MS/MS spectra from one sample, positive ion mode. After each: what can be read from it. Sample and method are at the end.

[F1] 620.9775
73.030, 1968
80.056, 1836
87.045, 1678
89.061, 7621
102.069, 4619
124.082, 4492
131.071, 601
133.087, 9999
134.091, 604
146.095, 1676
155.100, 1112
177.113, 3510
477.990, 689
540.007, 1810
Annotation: By mass alone: 89.061 C4H9O2+, 87.045 C4H7O2+, 73.030 C3H5O2+. Possible markers: 89.061 (polyethylene glycol unit). No formula scored well. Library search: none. tR 5.4 min.

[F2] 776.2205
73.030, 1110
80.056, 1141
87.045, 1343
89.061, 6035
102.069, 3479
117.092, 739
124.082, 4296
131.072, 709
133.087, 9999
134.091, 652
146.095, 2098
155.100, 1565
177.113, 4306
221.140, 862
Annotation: By mass alone: 89.061 C4H9O2+, 87.045 C4H7O2+, 73.030 C3H5O2+. Possible markers: 89.061 (polyethylene glycol unit). No formula scored well. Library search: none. tR 5.4 min.

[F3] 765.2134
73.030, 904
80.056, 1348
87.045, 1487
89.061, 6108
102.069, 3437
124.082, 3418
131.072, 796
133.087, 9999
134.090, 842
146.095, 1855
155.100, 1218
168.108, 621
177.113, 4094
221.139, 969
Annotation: By mass alone: 89.061 C4H9O2+, 87.045 C4H7O2+, 73.030 C3H5O2+. Possible markers: 89.061 (polyethylene glycol unit). No formula scored well. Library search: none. tR 5.4 min.

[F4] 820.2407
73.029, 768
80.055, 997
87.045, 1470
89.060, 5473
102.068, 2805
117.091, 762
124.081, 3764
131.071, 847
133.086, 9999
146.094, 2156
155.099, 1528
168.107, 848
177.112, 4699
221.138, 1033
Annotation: By mass alone: 89.060 C4H9O2+, 87.045 C4H7O2+, 73.029 C3H5O2+. Possible markers: 89.060 (polyethylene glycol unit). No formula scored well. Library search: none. tR 5.4 min.

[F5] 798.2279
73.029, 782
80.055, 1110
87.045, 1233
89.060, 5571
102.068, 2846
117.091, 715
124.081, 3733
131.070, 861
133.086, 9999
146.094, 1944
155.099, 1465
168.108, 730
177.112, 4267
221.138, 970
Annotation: By mass alone: 89.060 C4H9O2+, 87.045 C4H7O2+, 73.029 C3H5O2+. Possible markers: 89.060 (polyethylene glycol unit). No formula scored well. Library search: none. tR 5.4 min.

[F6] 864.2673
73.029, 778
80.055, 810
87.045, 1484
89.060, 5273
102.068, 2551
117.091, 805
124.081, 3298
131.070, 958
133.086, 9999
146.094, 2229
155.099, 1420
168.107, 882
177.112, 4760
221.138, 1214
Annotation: By mass alone: 89.060 C4H9O2+, 87.045 C4H7O2+, 73.029 C3H5O2+. Possible markers: 89.060 (polyethylene glycol unit). No formula scored well. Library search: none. tR 5.5 min.

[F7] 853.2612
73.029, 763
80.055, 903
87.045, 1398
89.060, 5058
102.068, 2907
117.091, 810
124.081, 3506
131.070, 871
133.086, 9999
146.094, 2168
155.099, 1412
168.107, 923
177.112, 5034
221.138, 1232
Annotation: By mass alone: 89.060 C4H9O2+, 87.045 C4H7O2+, 73.029 C3H5O2+. Possible markers: 89.060 (polyethylene glycol unit). No formula scored well. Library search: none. tR 5.5 min.

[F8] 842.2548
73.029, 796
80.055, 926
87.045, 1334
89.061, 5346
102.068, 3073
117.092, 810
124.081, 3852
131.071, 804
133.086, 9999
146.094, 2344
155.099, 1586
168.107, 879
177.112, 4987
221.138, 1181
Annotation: By mass alone: 89.061 C4H9O2+, 87.045 C4H7O2+, 73.029 C3H5O2+. Possible markers: 89.061 (polyethylene glycol unit). No formula scored well. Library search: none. tR 5.5 min.

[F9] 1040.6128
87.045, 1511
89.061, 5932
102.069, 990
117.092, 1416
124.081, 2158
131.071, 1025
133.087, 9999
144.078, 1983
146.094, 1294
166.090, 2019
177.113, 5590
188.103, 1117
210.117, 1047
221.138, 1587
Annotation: By mass alone: 144.078 C5H10N3O2+, 89.061 C4H9O2+, 87.045 C4H7O2+. Possible markers: 89.061 (polyethylene glycol unit). No formula scored well. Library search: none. tR 5.6 min.

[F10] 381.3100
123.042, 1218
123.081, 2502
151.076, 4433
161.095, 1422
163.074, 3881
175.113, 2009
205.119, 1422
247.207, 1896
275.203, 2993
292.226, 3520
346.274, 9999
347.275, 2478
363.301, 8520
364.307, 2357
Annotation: Mass differences fit H2O to 363.301, H2O + NH3 to 346.274. No formula scored well. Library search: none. tR 5.7 min.

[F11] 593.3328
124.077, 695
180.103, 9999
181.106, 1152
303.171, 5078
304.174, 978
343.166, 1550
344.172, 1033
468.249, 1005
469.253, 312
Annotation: Peaks explained: 180.103 C10H14NO2+, 124.077 C7H10NO+. Tentatively Urobilinogen, CCC1=C(C)C(Cc2[nH]c(Cc3[nH]c(CC4NC(=O)C(C)=C4CC)c(C)c3CCC(=O)O)c(CCC(=O)O)c2C)NC1=O (C33H44N4O6, [M+H]+). tR 5.8 min.
Structure candidates for C33H44N4O6 [M+H]+, most likely first: Urobilinogen, CCC1=C(C)C(Cc2[nH]c(Cc3[nH]c(CC4NC(=O)C(C)=C4CC)c(C)c3CCC(=O)O)c(CCC(=O)O)c2C)NC1=O 69%; CCC1=C(C)C(Cc2[nH]c(Cc3[nH]c(CC4NC(=O)C(CC)=C4C)c(C)c3CCC(=O)O)c(CCC(=O)O)c2C)NC1=O 6%; none of these 25%

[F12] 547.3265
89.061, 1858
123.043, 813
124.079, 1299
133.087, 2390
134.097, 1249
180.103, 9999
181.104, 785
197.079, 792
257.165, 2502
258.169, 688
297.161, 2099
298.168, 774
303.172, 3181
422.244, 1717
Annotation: Best ion formula, uncertain: C32H43N4O4+. This scan alone may not settle the call. tR 5.8 min.

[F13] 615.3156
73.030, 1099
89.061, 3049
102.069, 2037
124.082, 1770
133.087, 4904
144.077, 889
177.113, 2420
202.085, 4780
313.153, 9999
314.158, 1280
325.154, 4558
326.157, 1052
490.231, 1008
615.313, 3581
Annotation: Tentatively Urobilinogen, CCC1=C(C)C(Cc2[nH]c(Cc3[nH]c(CC4NC(=O)C(C)=C4CC)c(C)c3CCC(=O)O)c(CCC(=O)O)c2C)NC1=O (C33H44N4O6, [M+Na]+). Class: Tetrapyrroles and derivatives. tR 5.8 min.
Structure candidates for C33H44N4O6 [M+Na]+, most likely first: Urobilinogen, CCC1=C(C)C(Cc2[nH]c(Cc3[nH]c(CC4NC(=O)C(C)=C4CC)c(C)c3CCC(=O)O)c(CCC(=O)O)c2C)NC1=O 53%; CCC1=C(C)C(Cc2[nH]c(Cc3[nH]c(CC4NC(=O)C(CC)=C4C)c(C)c3CCC(=O)O)c(CCC(=O)O)c2C)NC1=O 10%; none of these 37%

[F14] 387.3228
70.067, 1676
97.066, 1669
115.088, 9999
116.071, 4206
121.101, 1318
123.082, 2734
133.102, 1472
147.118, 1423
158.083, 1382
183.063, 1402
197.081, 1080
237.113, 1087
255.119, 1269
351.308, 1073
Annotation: C21H43N2O4+; most likely C21H42N2O4 as [M+H]+. No structure assigned. tR 6.3 min.

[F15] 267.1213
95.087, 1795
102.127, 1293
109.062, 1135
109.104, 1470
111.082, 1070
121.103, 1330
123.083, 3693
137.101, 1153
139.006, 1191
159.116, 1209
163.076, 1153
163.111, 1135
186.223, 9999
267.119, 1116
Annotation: Best ion formula, uncertain: C12H20NaO5+. This spectrum alone may not be enough to confirm it. Much of the strong signal is not assigned to this ion. tR 6.7 min.

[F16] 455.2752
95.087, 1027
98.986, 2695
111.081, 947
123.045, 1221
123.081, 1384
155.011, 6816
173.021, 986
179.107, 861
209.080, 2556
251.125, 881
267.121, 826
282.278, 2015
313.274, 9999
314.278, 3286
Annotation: No formula scored well. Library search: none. tR 6.9 min.

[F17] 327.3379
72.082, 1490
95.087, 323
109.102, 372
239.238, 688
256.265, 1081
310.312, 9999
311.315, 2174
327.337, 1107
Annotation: C20H43N2O+; most likely C20H42N2O as [M+H]+. No structure assigned. Class: Fatty Acyls. tR 7.0 min.
Structure candidates for C20H42N2O [M+H]+, most likely first: palmitoylputrescine, CCCCCCCCCCCCCCCC(=O)NCCCCN 30%; N-(2-aminoethyl)octadecanamide, CCCCCCCCCCCCCCCCCC(=O)NCCN 4%; none of these 66%

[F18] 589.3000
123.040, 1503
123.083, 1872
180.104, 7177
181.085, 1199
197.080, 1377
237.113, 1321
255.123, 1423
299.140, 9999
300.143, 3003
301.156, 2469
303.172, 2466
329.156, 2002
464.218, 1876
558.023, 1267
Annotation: Best ion formula, uncertain: C33H41N4O6+. This scan alone may not settle the call. tR 7.1 min.
Structure candidates for C33H40N4O6 [M+H]+, most likely first: C=CC1=C(C)C(Cc2[nH]c(Cc3[nH]c(CC4NC(=O)C(C)=C4C=C)c(C)c3CCC(=O)O)c(CCC(=O)O)c2C)NC1=O 14%; none of these 86%

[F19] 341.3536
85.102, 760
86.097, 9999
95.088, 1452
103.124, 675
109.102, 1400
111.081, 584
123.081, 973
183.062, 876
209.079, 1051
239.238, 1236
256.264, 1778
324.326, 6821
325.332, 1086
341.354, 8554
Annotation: [M+H]+ of C21H44N2O; a weak lead is N-(5-aminopentyl)hexadecanamide, CCCCCCCCCCCCCCCC(=O)NCCCCCN or something close to it. This structure is predicted, not taken from a compound database. tR 7.1 min.
Structure candidates for C21H44N2O [M+H]+, most likely first: N-(5-aminopentyl)hexadecanamide, CCCCCCCCCCCCCCCC(=O)NCCCCCN (in silico) 62%; none of these 38%

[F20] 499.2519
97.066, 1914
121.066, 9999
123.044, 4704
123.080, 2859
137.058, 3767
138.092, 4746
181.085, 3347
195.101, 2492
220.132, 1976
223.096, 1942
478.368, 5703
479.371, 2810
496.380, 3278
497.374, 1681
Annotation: By mass alone: 97.066 C6H9O+. No formula scored well. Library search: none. tR 7.3 min.

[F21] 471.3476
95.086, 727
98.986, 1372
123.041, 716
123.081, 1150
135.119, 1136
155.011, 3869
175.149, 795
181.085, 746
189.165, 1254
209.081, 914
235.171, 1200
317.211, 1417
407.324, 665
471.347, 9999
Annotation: By mass alone: 135.119 C10H15+, 95.086 C7H11+. No formula scored well. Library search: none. tR 7.3 min.

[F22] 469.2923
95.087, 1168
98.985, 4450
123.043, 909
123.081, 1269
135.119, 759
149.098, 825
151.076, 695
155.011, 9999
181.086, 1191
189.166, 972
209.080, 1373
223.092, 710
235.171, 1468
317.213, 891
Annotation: A weak lead: LPG O-16:1, C22H45O8P, [M+H]+. This scan alone may not settle the call. tR 7.3 min.

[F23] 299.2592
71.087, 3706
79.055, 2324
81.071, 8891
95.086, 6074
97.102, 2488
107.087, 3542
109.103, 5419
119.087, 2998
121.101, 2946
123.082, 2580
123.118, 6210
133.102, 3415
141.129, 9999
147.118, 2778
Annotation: Assigned ions: 141.129 C9H17O+, 123.118 C9H15+, 95.086 C7H11+, 81.071 C6H9+. Tentatively 10-Oxooctadecanoic acid, CCCCCCCCC(=O)CCCCCCCCC(=O)O (C18H34O3, [M+H]+). Class: Fatty Acyls. tR 7.8 min.
Structure candidates for C18H34O3 [M+H]+, most likely first: 10-Oxooctadecanoic acid, CCCCCCCCC(=O)CCCCCCCCC(=O)O 65%; none of these 35%

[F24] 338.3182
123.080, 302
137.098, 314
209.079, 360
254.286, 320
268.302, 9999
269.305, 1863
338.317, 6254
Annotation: Formula candidates: C20H40N3O+ 0.19. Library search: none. tR 7.8 min.

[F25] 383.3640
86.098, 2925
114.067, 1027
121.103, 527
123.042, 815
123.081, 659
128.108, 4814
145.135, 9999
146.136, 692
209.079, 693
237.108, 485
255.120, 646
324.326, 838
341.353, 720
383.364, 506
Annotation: By mass alone: 86.098 C5H12N+. Possible markers: 86.098 (leucine or isoleucine immonium). Formula candidates: C23H47N2O2+ 0.55. If right, neutral C23H46N2O2, [M+H]+. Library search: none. tR 8.1 min.

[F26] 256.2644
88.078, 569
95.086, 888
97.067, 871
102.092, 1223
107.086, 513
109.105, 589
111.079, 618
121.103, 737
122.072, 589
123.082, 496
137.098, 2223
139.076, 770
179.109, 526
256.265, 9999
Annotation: Best ion formula, uncertain: C16H34NO+. Possibly formed in the source. tR 8.3 min.

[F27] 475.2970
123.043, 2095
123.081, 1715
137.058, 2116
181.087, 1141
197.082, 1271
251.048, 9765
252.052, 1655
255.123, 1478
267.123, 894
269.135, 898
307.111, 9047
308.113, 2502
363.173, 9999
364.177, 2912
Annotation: C28H44O4P+; most likely C28H43O4P as [M+H]+. No structure assigned. tR 8.4 min.
Structure candidates for C28H43O4P [M+H]+, most likely first: bis(2,4-ditert-butylphenyl) hydrogen phosphate, CC(C)(C)c1ccc(OP(=O)(O)Oc2ccc(C(C)(C)C)cc2C(C)(C)C)c(C(C)(C)C)c1 44%; bis(2,6-ditert-butylphenyl) hydrogen phosphate, CC(C)(C)c1cccc(C(C)(C)C)c1OP(=O)(O)Oc1c(C(C)(C)C)cccc1C(C)(C)C 7%; bis(4-tert-butylphenyl) 2-ethylhexyl phosphate, CCCCC(CC)COP(=O)(Oc1ccc(C(C)(C)C)cc1)Oc1ccc(C(C)(C)C)cc1 4%; CC(C)(C)CC(C)(C)c1ccc(OP(=O)(O)Oc2ccc(C(C)(C)CC(C)(C)C)cc2)cc1 3%; none of these 42%

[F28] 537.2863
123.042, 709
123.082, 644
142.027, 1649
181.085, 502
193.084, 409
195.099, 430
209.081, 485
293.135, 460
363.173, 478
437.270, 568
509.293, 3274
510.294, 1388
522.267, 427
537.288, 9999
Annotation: Mass differences fit CO to 509.293. No formula scored well. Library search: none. tR 8.4 min.

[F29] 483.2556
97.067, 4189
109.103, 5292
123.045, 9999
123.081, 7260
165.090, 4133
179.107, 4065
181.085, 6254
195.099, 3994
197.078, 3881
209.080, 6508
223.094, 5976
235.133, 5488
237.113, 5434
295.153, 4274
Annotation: By mass alone: 109.103 C8H13+. No formula scored well. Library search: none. tR 8.7 min.

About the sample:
Source given for the study: Homo sapiens
Mass spectrometer: maXis
Preparation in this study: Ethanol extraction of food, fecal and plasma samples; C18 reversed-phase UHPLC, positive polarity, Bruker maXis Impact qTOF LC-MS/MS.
Extract: ethanol
Method: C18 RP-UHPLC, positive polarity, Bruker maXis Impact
Title: CIAO C18-LC-MS/MS Positive Polarity
Accession: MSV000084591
